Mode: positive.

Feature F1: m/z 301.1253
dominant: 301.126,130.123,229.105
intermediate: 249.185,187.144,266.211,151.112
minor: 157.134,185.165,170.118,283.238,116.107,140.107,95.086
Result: By mass alone: 151.112 C10H15O+, 130.123 C7H16NO+, 116.107 C6H14NO+. No formula scored well. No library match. Retention 13.6 min.

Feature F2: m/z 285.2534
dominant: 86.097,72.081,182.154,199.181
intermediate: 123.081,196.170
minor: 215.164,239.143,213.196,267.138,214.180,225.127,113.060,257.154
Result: Ion formula probably C16H33N2O2+. Confidence 0.58. Retention 14.1 min.
Assigned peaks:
- m/z 72.081 C4H10N+
- m/z 86.097 C5H12N+
- m/z 113.060 C6H9O2+
- m/z 123.081 C8H11O+
- m/z 182.154 C11H20NO+
- m/z 196.170 C12H22NO+ loss of C4H11NO
- m/z 199.181 C11H23N2O+ loss of C5H10O
- m/z 213.196 C12H25N2O+ loss of C4H8O
- m/z 214.180 C12H24NO2+ loss of C4H9N

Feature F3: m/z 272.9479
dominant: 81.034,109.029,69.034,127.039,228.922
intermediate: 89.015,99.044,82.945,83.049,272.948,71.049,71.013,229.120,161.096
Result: Likely formula C8H7Cl3O4 ([M+H]+, ion C8H8Cl3O4+). Confidence 0.78. Retention 13.6 min.
Ranked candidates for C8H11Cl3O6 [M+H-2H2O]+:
- Chloralose, OCC(O)C1OC2OC(C(Cl)(Cl)Cl)OC2C1O: 0.17
- none of these: 0.83
Assigned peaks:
- m/z 69.034 C4H5O+
- m/z 71.013 C3H3O2+
- m/z 71.049 C4H7O+
- m/z 81.034 C5H5O+
- m/z 82.945 CHCl2+
- m/z 83.049 C5H7O+
- m/z 89.015 C4H6Cl+
- m/z 99.044 C5H7O2+
- m/z 109.029 C6H5O2+
- m/z 127.039 C6H7O3+
- m/z 228.922 C6H4Cl3O3+ loss of C2H4O
- m/z 272.948 C8H8Cl3O4+ (precursor)

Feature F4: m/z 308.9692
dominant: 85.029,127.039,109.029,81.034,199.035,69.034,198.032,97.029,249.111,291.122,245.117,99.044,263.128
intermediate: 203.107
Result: Tentatively Chloralose, OCC(O)C1OC2OC(C(Cl)(Cl)Cl)OC2C1O or a related isomer (C8H11Cl3O6, [M+H]+). Confidence 0.62. Retention 13.6 min.
Ranked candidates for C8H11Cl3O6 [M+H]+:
- Chloralose, OCC(O)C1OC2OC(C(Cl)(Cl)Cl)OC2C1O: 0.25
- none of these: 0.75
Assigned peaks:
- m/z 69.034 C4H5O+
- m/z 81.034 C5H5O+
- m/z 85.029 C4H5O2+
- m/z 97.029 C5H5O2+
- m/z 99.044 C5H7O2+
- m/z 109.029 C6H5O2+
- m/z 127.039 C6H7O3+

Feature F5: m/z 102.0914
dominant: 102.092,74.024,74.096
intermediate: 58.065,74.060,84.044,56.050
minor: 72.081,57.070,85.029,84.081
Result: Composition C5H12NO+; not identified further. Confidence 1.00. Retention 13.6 min.
Assigned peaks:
- m/z 56.050 C3H6N+ loss of C2H6O
- m/z 57.070 C4H9+ loss of CH3NO
- m/z 58.065 C3H8N+ loss of C2H4O
- m/z 72.081 C4H10N+ loss of CH2O
- m/z 74.060 C3H8NO+ loss of C2H4
- m/z 74.096 C4H12N+ loss of CO
- m/z 102.092 C5H12NO+ (precursor)

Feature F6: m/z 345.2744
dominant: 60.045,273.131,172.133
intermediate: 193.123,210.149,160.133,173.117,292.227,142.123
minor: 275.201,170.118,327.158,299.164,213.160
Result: By mass alone: 160.133 C8H18NO2+, 142.123 C8H16NO+, 60.045 C2H6NO+. No formula scored well. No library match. Retention 14.3 min.

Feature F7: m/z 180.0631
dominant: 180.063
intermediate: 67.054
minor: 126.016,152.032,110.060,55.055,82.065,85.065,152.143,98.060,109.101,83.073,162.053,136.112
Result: Ion formula probably C7H9F3NO+. Confidence 0.54. Retention 13.3 min.
Ranked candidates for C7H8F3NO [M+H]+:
- O=C(N1C=CCCC1)C(F)(F)F (in silico): 0.13
- none of these: 0.87
Assigned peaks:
- m/z 55.055 C4H7+
- m/z 67.054 C5H7+
- m/z 82.065 C5H8N+ loss of C2HF3O
- m/z 85.065 C5H9O+ loss of C2F3N
- m/z 98.060 C5H8NO+ loss of C2HF3
- m/z 110.060 C6H8NO+ loss of CHF3
- m/z 126.016 C3H3F3NO+ loss of C4H6
- m/z 152.032 C5H5F3NO+ loss of C2H4
- m/z 162.053 C7H7F3N+ loss of H2O
- m/z 180.063 C7H9F3NO+ (precursor)

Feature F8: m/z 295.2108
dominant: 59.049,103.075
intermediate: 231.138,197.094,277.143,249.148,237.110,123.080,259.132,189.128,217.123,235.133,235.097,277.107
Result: Ion formula probably C14H31O6+. This scan alone may not settle the call. Retention 14.2 min.

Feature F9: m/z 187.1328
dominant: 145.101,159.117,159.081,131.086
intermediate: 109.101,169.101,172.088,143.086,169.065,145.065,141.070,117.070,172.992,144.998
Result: Ion formula probably C10H19O3+. Another ion of the same compound would help confirm this. Retention 14.1 min.

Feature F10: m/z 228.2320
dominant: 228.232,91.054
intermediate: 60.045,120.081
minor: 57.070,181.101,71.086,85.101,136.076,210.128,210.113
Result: Ion formula probably C14H30NO+. Retention 13.3 min.

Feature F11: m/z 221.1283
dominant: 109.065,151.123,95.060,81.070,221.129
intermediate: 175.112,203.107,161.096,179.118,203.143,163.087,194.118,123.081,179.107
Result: Losses from the precursor: HCN to 194.118, C2H2O to 179.118. By mass alone: 151.123 C9H15N2+, 123.081 C8H11O+, 109.065 C7H9O+, 95.060 C5H7N2+, 81.070 C6H9+. Ranked ion formulas (unconfirmed): C12H17N2O2+ 0.37. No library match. Retention 13.8 min.

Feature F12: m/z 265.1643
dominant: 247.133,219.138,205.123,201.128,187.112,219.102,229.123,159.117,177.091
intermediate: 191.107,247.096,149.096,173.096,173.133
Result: By mass alone: 159.117 C12H15+, 149.096 C10H13O+. No formula scored well. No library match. Retention 14.0 min.

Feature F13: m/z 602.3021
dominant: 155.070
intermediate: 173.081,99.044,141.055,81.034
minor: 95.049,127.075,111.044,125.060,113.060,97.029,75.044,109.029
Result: Likely formula C25H44O15 ([M+NH4]+, ion C25H48NO15+). Confidence 0.89. Retention 14.0 min.
Assigned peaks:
- m/z 81.034 C5H5O+
- m/z 95.049 C6H7O+
- m/z 97.029 C5H5O2+
- m/z 99.044 C5H7O2+
- m/z 111.044 C6H7O2+
- m/z 113.060 C6H9O2+
- m/z 125.060 C7H9O2+
- m/z 127.075 C7H11O2+
- m/z 141.055 C7H9O3+
- m/z 155.070 C8H11O3+
- m/z 173.081 C8H13O4+

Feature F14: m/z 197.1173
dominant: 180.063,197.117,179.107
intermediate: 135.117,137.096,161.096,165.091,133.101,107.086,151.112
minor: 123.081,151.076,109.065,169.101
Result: Likely formula C11H16O3 ([M+H]+, ion C11H17O3+). Retention 13.5 min.

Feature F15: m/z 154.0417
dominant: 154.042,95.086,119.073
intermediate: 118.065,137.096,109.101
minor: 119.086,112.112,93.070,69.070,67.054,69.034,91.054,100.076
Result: Ion formula probably C8H9ClN+. Retention 13.7 min.

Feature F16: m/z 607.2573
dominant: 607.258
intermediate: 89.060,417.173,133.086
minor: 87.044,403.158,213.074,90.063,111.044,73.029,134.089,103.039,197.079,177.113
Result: Likely formula C25H44O15 ([M+Na]+, ion C25H44NaO15+). Another ion of the same compound would help confirm this. Confidence 0.83. Retention 14.1 min.
Assigned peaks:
- m/z 73.029 C3H5O2+
- m/z 87.044 C4H7O2+
- m/z 89.060 C4H9O2+
- m/z 103.039 C4H7O3+
- m/z 111.044 C6H7O2+
- m/z 133.086 C6H13O3+
- m/z 177.113 C8H17O4+
- m/z 197.079 C8H14NaO4+
- m/z 213.074 C8H14NaO5+
- m/z 403.158 C16H28NaO10+
- m/z 417.173 C17H30NaO10+
- m/z 607.258 C25H44NaO15+ (precursor)

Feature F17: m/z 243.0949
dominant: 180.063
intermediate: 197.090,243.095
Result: Tentatively N(6)-trifluoroacetyl-lysine, NC(CCCCNC(=O)C(F)(F)F)C(=O)O (C8H13F3N2O3, [M+H]+). Confidence 0.64. Retention 13.6 min.
Ranked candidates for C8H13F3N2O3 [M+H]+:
- N(6)-trifluoroacetyl-lysine, NC(CCCCNC(=O)C(F)(F)F)C(=O)O: 0.64
- none of these: 0.36
Assigned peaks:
- m/z 180.063 C7H9F3NO+ loss of CH5NO2
- m/z 197.090 C7H12F3N2O+ loss of CH2O2
- m/z 243.095 C8H14F3N2O3+ (precursor)

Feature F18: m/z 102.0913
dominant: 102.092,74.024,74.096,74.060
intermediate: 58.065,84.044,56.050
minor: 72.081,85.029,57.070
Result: Composition C5H12NO+; not identified further. Confidence 1.00. Retention 14.3 min.
Assigned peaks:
- m/z 56.050 C3H6N+ loss of C2H6O
- m/z 57.070 C4H9+ loss of CH3NO
- m/z 58.065 C3H8N+ loss of C2H4O
- m/z 72.081 C4H10N+ loss of CH2O
- m/z 74.060 C3H8NO+ loss of C2H4
- m/z 74.096 C4H12N+ loss of CO
- m/z 102.092 C5H12NO+ (precursor)

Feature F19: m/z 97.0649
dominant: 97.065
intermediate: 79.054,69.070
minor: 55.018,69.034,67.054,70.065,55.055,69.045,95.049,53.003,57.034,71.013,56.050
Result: Losses from the precursor: H2O to 79.054, CO to 69.070, C2H4 to 69.034, C3H6 to 55.018. By mass alone: 95.049 C6H7O+, 79.054 C6H7+, 69.070 C5H9+, 69.045 C3H5N2+, 69.034 C4H5O+, 67.054 C5H7+, 57.034 C3H5O+, 55.055 C4H7+, 55.018 C3H3O+. No formula scored well. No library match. Retention 13.5 min.

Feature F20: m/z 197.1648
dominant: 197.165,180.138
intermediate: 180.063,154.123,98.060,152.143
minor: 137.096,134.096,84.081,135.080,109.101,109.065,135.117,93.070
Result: Ion formula probably C11H21N2O+. Confidence 0.65. Retention 13.7 min.
Assigned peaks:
- m/z 84.081 C5H10N+
- m/z 93.070 C7H9+
- m/z 98.060 C5H8NO+ loss of C6H13N
- m/z 109.065 C7H9O+ loss of C4H12N2
- m/z 109.101 C8H13+ loss of C3H8N2O
- m/z 134.096 C9H12N+ loss of C2H9NO
- m/z 135.117 C10H15+ loss of CH6N2O
- m/z 137.096 C9H13O+ loss of C2H8N2
- m/z 152.143 C10H18N+ loss of CH3NO
- m/z 154.123 C9H16NO+ loss of C2H5N
- m/z 180.138 C11H18NO+ loss of NH3
- m/z 197.165 C11H21N2O+ (precursor)

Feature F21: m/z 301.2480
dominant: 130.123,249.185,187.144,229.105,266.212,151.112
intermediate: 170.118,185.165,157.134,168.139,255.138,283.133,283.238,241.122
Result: Ion formula probably C16H33N2O3+. Confidence 0.65. Retention 13.7 min.
Assigned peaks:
- m/z 130.123 C7H16NO+
- m/z 151.112 C10H15O+
- m/z 157.134 C8H17N2O+
- m/z 168.139 C10H18NO+
- m/z 170.118 C9H16NO2+
- m/z 185.165 C10H21N2O+
- m/z 187.144 C9H19N2O2+
- m/z 266.212 C16H28NO2+ loss of H2O + NH3
- m/z 283.238 C16H31N2O2+ loss of H2O

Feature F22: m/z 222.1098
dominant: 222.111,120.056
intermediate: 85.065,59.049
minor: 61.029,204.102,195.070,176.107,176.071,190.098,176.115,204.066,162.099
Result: Ion formula probably C10H17NNaO3+. Another ion of the same compound would help confirm this. Retention 13.7 min.

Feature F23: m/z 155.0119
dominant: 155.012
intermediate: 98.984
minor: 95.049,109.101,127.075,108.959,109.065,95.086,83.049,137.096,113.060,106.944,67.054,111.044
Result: Ion formula probably C5H4ClN4+. Retention 14.3 min.

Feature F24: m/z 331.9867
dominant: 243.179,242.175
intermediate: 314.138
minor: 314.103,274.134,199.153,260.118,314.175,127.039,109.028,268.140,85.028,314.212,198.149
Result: By mass alone: 127.039 C6H7O3+, 109.028 C6H5O2+, 85.028 C4H5O2+. No formula scored well. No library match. Retention 13.6 min.

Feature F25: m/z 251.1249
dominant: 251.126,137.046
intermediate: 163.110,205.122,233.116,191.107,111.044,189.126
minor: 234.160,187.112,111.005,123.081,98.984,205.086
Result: Likely formula C12H20O4 ([M+Na]+, ion C12H20NaO4+). Confidence 0.76. Retention 13.5 min.
Assigned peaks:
- m/z 111.005 C3H4NaO3+
- m/z 111.044 C6H7O2+
- m/z 123.081 C8H11O+
- m/z 163.110 C9H16NaO+ loss of C3H4O3
- m/z 189.126 C11H18NaO+ loss of CH2O3
- m/z 191.107 C12H15O2+ loss of H5NaO2
- m/z 233.116 C12H18NaO3+ loss of H2O
- m/z 251.126 C12H20NaO4+ (precursor)

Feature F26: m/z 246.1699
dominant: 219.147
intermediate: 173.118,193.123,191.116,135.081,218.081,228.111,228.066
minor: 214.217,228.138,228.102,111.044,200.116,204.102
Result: By mass alone: 173.118 C9H17O3+. Ranked ion formulas (unconfirmed): C12H24NO4+ 0.30. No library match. Retention 13.4 min.

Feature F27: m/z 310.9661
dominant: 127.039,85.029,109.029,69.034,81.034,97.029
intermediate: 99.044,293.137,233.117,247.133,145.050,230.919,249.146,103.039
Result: Ion formula probably C8H12Cl3O6+. What was isolated is the M+2 isotope of that ion. Confidence 0.70. Retention 13.6 min.

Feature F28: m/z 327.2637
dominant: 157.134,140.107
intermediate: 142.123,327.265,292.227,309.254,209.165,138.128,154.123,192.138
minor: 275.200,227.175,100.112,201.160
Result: Likely formula C18H34N2O3 ([M+H]+, ion C18H35N2O3+). Confidence 0.82. Retention 14.2 min.
Assigned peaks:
- m/z 100.112 C6H14N+
- m/z 138.128 C9H16N+
- m/z 140.107 C8H14NO+
- m/z 142.123 C8H16NO+
- m/z 154.123 C9H16NO+
- m/z 157.134 C8H17N2O+
- m/z 201.160 C10H21N2O2+
- m/z 209.165 C12H21N2O+
- m/z 227.175 C12H23N2O2+
- m/z 292.227 C18H30NO2+ loss of H2O + NH3
- m/z 309.254 C18H33N2O2+ loss of H2O
- m/z 327.265 C18H35N2O3+ (precursor)

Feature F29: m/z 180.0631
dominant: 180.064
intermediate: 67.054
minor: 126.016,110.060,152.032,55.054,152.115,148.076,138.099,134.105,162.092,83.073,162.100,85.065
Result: Ion formula probably C7H9F3NO+. Confidence 0.54. Retention 14.0 min.
Ranked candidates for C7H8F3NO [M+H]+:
- O=C(N1C=CCCC1)C(F)(F)F (in silico): 0.13
- none of these: 0.87
Assigned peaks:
- m/z 55.054 C4H7+
- m/z 67.054 C5H7+
- m/z 85.065 C5H9O+ loss of C2F3N
- m/z 110.060 C6H8NO+ loss of CHF3
- m/z 126.016 C3H3F3NO+ loss of C4H6
- m/z 152.032 C5H5F3NO+ loss of C2H4
- m/z 180.064 C7H9F3NO+ (precursor)

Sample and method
MS platform: Q Exactive HF
Preparation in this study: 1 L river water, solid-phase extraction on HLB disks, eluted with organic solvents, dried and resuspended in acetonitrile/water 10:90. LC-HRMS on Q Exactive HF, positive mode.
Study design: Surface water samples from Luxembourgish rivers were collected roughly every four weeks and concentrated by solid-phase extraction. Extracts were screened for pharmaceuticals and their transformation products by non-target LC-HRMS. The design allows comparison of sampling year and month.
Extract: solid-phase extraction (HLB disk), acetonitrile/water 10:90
Method: LC-HRMS Q Exactive HF, positive mode
Material: river surface water
Setting: river, Luxembourg monitoring
Data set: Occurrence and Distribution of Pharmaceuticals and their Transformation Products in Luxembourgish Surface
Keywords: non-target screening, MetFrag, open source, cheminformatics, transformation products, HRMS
